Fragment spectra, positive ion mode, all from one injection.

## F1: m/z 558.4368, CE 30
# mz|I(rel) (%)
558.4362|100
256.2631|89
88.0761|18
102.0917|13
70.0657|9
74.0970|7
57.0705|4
Low-mass fragments fit 102.0917 C5H12NO+, 88.0761 C4H10NO+, 74.0970 C4H12N+, 70.0657 C4H8N+.

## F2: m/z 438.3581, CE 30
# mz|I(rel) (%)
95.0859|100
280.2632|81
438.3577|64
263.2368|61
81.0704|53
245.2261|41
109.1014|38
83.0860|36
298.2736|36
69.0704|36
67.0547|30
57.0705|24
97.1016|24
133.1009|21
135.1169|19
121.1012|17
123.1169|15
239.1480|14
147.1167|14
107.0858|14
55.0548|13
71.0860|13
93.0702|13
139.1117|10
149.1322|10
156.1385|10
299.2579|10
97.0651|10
Ion formula probably C26H48NO4+.
Peak assignments: 55.0548 = C4H7+ | 57.0705 = C4H9+ | 67.0547 = C5H7+ | 69.0704 = C5H9+ | 71.0860 = C5H11+ | 81.0704 = C6H9+ | 83.0860 = C6H11+ | 93.0702 = C7H9+ | 95.0859 = C7H11+ | 97.0651 = C6H9O+ | 97.1016 = C7H13+ | 107.0858 = C8H11+ | 109.1014 = C8H13+ | 121.1012 = C9H13+ | 123.1169 = C9H15+ | 133.1009 = C10H13+ | 135.1169 = C10H15+ | 139.1117 = C9H15O+ | 147.1167 = C11H15+ | 149.1322 = C11H17+ | 156.1385 = C9H18NO+ | 438.3577 = precursor

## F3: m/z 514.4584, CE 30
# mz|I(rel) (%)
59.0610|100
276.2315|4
Tentative formulas, best first: C29H60N3O4+, score 0.15. Low-mass fragments fit 59.0610 C2H7N2+.
